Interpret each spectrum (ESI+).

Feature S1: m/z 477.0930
**> 60 %** 477.094 [precursor]
**25–60 %** 378.062 [C21H16NO2S2+ loss of C4H5NO2]
**5–25 %** 331.065 [C20H13NO2S+•] 334.090 [C20H16NO2S+ loss of C5H5NO2S] 346.090 [C21H16NO2S+ loss of C4H5NO2S] 376.046 [C21H14NO2S2+ loss of C4H7NO2] 379.065 385.100 [C23H17N2O2S+ loss of C2H4O2S] 399.118 433.105 [C24H21N2O2S2+ loss of CO2]
Result: Ion formula probably C25H21N2O4S2+. RT 11.3 min.

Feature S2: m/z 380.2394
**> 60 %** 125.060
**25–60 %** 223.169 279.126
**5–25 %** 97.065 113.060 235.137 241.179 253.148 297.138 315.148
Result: By mass alone: 125.060 C7H9O2+, 113.060 C6H9O2+, 97.065 C6H9O+. No confident formula. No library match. RT 11.2 min.

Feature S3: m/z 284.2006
**> 60 %** 284.201 [precursor]
**25–60 %** 173.084 [C11H11NO+•]
**5–25 %** 86.097 [C5H12N+ loss of C14H14O] 132.102 144.081 [C10H10N+ loss of C9H16O] 174.088 184.076 [C12H10NO+ loss of C7H16] 186.091 [C12H12NO+ loss of C7H14] 198.091 [C13H12NO+ loss of C6H14]
**≤ 5 %** 187.098
Result: Tentatively 3-methyl-2-[(E)-non-2-enyl]-1H-quinolin-4-one, CCCCCCC=CCc1[nH]c2ccccc2c(=O)c1C (C19H25NO, [M+H]+). RT 11.3 min.
Chance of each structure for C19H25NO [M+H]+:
  3-methyl-2-[(E)-non-2-enyl]-1H-quinolin-4-one, CCCCCCC=CCc1[nH]c2ccccc2c(=O)c1C: 0.62
  2-methyl-3-[(Z)-non-2-enyl]-1H-quinolin-4-one, CCCCCCC=CCc1c(C)[nH]c2ccccc2c1=O: 0.06
  not listed: 0.32

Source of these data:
Sample origin: Burkholderia
Acquired on: impact
Time: 48 h
Extract: solid-phase extraction
Medium: LB
Strain: Burkholderia multivorans CF-1
Dataset: Burkholderia trimethoprim LB
